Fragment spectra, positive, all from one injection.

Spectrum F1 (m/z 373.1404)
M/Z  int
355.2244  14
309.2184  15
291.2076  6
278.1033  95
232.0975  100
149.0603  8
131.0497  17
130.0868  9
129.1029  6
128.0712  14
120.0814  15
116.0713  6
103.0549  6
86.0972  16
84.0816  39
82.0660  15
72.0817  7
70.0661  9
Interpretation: Candidate ion formulas, none certain: C19H21N2O6+ 0.55. The first would be C19H20N2O6 as [M+H]+. Assuming C19H21N2O6+: main product ions: 278.1033 C14H16NO5+, 232.0975 C13H14NO3+, 149.0603 C9H9O2+, 131.0497 C9H7O+, 130.0868 C6H12NO2+, 129.1029 C6H13N2O+, 128.0712 C6H10NO2+, 120.0814 C8H10N+, 116.0713 C5H10NO2+, 103.0549 C8H7+, 86.0972 C5H12N+, 84.0816 C5H10N+, 82.0660 C5H8N+, 72.0817 C4H10N+, 70.0661 C4H8N+. Observed at 633 s.

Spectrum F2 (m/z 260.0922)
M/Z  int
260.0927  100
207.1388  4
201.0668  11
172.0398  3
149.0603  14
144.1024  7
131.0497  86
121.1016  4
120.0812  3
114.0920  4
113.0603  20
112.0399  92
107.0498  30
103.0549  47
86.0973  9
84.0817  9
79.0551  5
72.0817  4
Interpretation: Ion formula probably C14H14NO4+. This ion alone may not settle the call. (p = 0.75). Observed at 634 s.
Annotated peaks: 260.0927 C14H14NO4+ precursor; 149.0603 C9H9O2+; 131.0497 C9H7O+; 113.0603 C6H9O2+; 112.0399 C5H6NO2+; 107.0498 C7H7O+; 103.0549 C8H7+; 79.0551 C6H7+

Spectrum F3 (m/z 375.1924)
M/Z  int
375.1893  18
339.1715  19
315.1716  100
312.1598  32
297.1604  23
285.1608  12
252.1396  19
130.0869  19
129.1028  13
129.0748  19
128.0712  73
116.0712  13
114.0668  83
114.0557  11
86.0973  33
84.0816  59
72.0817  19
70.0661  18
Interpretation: Ion C20H27N2O5+, likely [M+H]+ of C20H26N2O5; structure open. (p = 0.82). Observed at 634 s.
Annotated peaks: 375.1893 C20H27N2O5+ precursor; 339.1715 C20H23N2O3+ loss of 2 H2O; 315.1716 C18H23N2O3+ loss of C2H4O2; 312.1598 C19H22NO3+ loss of CH5NO2; 297.1604 C18H21N2O2+ loss of C2H6O3; 285.1608 C17H21N2O2+ loss of C3H6O3; 252.1396 C17H18NO+; 130.0869 C6H12NO2+; 129.1028 C6H13N2O+; 128.0712 C6H10NO2+; 114.0557 C5H8NO2+; 86.0973 C5H12N+; 84.0816 C5H10N+; 72.0817 C4H10N+; 70.0661 C4H8N+

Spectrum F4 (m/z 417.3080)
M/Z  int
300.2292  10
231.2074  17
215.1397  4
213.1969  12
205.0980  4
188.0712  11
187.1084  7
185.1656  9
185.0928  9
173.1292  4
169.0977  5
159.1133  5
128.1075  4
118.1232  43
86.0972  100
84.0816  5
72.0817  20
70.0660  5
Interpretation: Ion C20H41N4O5+, likely [M+H]+ of C20H40N4O5; structure open. (p = 0.86). Observed at 635 s.
Annotated peaks: 300.2292 C15H30N3O3+; 231.2074 C12H27N2O2+; 213.1969 C12H25N2O+; 205.0980 C11H13N2O2+; 188.0712 C11H10NO2+; 187.1084 C8H15N2O3+; 185.1656 C10H21N2O+; 185.0928 C8H13N2O3+; 173.1292 C8H17N2O2+; 169.0977 C8H13N2O2+; 159.1133 C7H15N2O2+; 128.1075 C7H14NO+; 118.1232 C6H16NO+; 86.0972 C5H12N+; 84.0816 C5H10N+; 72.0817 C4H10N+; 70.0660 C4H8N+

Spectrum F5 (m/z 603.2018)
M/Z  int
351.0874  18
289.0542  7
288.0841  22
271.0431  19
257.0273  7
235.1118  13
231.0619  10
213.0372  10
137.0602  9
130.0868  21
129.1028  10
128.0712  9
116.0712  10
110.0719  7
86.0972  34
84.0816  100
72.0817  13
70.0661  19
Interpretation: Low-mass fragments fit 116.0712 C5H10NO2+, 110.0719 C5H8N3+, 86.0972 C5H12N+, 84.0816 C5H10N+, 72.0817 C4H10N+, 70.0661 C4H8N+. Observed at 635 s.

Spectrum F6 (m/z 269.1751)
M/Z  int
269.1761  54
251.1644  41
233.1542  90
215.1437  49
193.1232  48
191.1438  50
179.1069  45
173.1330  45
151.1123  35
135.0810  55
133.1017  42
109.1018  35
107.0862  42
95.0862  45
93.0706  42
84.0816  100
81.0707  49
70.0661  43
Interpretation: Neutral losses: H2O to 251.1644, 2 H2O to 233.1542, 3 H2O to 215.1437. Low-mass fragments fit 133.1017 C10H13+, 109.1018 C8H13+, 107.0862 C8H11+, 95.0862 C7H11+, 93.0706 C7H9+, 84.0816 C5H10N+, 81.0707 C6H9+, 70.0661 C4H8N+. Observed at 636 s.

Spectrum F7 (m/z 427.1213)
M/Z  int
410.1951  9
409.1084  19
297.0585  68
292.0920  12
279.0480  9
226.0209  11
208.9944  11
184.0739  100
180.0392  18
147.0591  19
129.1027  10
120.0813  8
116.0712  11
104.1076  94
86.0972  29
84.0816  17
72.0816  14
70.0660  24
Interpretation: Low-mass fragments fit 120.0813 C8H10N+, 116.0712 C5H10NO2+, 104.1076 C5H14NO+, 86.0972 C5H12N+, 84.0816 C5H10N+, 72.0816 C4H10N+, 70.0660 C4H8N+. Observed at 636 s.

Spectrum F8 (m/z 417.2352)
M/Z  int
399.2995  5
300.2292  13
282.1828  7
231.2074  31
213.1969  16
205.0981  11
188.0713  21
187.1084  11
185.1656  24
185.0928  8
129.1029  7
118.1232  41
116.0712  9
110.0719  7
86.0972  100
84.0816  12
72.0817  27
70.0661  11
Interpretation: Candidate ion formulas, none certain: C18H33N4O7+ 0.21. Low-mass fragments fit 118.1232 C6H16NO+, 116.0712 C5H10NO2+, 110.0719 C5H8N3+, 86.0972 C5H12N+, 84.0816 C5H10N+, 72.0817 C4H10N+, 70.0661 C4H8N+. Observed at 637 s.

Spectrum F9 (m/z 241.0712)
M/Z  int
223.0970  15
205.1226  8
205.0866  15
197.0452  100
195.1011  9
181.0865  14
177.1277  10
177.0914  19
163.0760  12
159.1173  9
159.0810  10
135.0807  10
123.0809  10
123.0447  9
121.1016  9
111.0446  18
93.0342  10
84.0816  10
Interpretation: Ion formula probably C11H13O6+. (p = 0.78). Observed at 638 s.
Annotated peaks: 197.0452 C9H9O5+ loss of C2H4O; 163.0760 C10H11O2+ loss of CH2O4; 135.0807 C9H11O+; 123.0809 C8H11O+; 123.0447 C7H7O2+; 111.0446 C6H7O2+; 93.0342 C6H5O+

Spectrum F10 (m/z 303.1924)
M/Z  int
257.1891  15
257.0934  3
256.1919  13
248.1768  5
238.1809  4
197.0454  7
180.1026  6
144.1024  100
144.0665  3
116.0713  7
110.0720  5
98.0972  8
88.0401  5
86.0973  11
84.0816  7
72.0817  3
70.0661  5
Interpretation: Ion C14H27N2O5+, likely [M+H]+ of C14H26N2O5; structure open. This scan alone may not settle the call. (p = 0.80). Observed at 639 s.
Annotated peaks: 144.1024 C7H14NO2+; 116.0713 C5H10NO2+; 98.0972 C6H12N+; 88.0401 C3H6NO2+; 86.0973 C5H12N+; 84.0816 C5H10N+; 70.0661 C4H8N+

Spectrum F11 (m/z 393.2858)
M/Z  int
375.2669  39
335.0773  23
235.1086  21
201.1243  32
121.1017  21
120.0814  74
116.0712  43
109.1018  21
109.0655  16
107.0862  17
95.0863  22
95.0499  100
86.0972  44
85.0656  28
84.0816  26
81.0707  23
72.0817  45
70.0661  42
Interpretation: Low-mass fragments fit 121.1017 C9H13+, 120.0814 C8H10N+, 116.0712 C5H10NO2+, 109.1018 C8H13+, 109.0655 C7H9O+, 107.0862 C8H11+, 95.0863 C7H11+, 95.0499 C6H7O+, 86.0972 C5H12N+, 85.0656 C5H9O+, 84.0816 C5H10N+, 81.0707 C6H9+, 72.0817 C4H10N+, 70.0661 C4H8N+. Observed at 640 s.

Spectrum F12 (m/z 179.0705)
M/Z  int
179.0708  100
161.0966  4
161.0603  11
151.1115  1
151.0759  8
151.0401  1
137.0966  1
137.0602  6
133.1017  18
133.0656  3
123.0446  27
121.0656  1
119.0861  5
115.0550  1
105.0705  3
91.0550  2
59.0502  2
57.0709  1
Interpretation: Ion C10H11O3+, likely [M+H]+ of C10H10O3; structure open. (p = 0.76). Observed at 642 s.
Annotated peaks: 179.0708 C10H11O3+ precursor; 161.0603 C10H9O2+ loss of H2O; 151.0759 C9H11O2+ loss of CO; 137.0602 C8H9O2+ loss of C2H2O; 133.0656 C9H9O+ loss of CH2O2; 123.0446 C7H7O2+ loss of C3H4O; 115.0550 C9H7+ loss of CH2O2 + H2O; 105.0705 C8H9+ loss of C2H2O3; 91.0550 C7H7+ loss of C3H4O3; 59.0502 C3H7O+

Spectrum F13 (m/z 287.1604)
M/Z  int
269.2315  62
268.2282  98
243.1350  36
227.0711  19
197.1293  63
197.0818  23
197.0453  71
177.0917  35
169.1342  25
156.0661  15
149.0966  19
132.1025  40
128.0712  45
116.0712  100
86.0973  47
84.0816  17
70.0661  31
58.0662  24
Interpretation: Ion formula probably C13H23N2O5+. (p = 0.56). Observed at 642 s.
Annotated peaks: 243.1350 C11H19N2O4+ loss of C2H4O; 197.1293 C10H17N2O2+ loss of C3H6O3; 197.0818 C10H13O4+ loss of C3H10N2O; 177.0917 C11H13O2+; 169.1342 C9H17N2O+; 156.0661 C7H10NO3+; 149.0966 C10H13O+; 132.1025 C6H14NO2+; 128.0712 C6H10NO2+; 116.0712 C5H10NO2+; 86.0973 C5H12N+; 84.0816 C5H10N+; 70.0661 C4H8N+; 58.0662 C3H8N+

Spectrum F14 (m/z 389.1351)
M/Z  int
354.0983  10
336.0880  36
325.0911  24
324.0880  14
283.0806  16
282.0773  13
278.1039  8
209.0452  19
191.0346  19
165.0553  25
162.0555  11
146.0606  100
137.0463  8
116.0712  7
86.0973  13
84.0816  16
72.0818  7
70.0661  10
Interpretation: Ion formula probably C19H21N2O7+. This ion alone may not settle the call. (p = 0.78). Observed at 642 s.
Annotated peaks: 354.0983 C19H16NO6+ loss of H2O + NH3; 336.0880 C19H14NO5+ loss of 2 H2O + NH3; 324.0880 C18H14NO5+ loss of CH7NO2; 282.0773 C16H12NO4+; 278.1039 C14H16NO5+; 209.0452 C10H9O5+; 191.0346 C10H7O4+; 165.0553 C9H9O3+; 162.0555 C9H8NO2+; 146.0606 C9H8NO+; 116.0712 C5H10NO2+; 86.0973 C5H12N+; 84.0816 C5H10N+; 72.0818 C4H10N+; 70.0661 C4H8N+

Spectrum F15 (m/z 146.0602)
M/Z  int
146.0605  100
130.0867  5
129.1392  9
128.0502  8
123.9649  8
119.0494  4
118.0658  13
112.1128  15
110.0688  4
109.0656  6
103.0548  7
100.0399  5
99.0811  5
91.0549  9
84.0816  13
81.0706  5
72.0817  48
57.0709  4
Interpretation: Ion formula probably C9H8NO+. May be an in-source fragment. Observed at 643 s.

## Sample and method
Species: Mus musculus
Acquired on: Q-Exactive
Preparation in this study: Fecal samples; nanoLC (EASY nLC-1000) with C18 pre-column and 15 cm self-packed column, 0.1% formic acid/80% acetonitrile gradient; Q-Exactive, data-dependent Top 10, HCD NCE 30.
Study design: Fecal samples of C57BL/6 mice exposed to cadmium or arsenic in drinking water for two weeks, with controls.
This injection: medium: drinking water; strain: C57BL/6; material: feces; time: 2 weeks exposure; method: nanoLC Q-Exactive positive DDA
Project: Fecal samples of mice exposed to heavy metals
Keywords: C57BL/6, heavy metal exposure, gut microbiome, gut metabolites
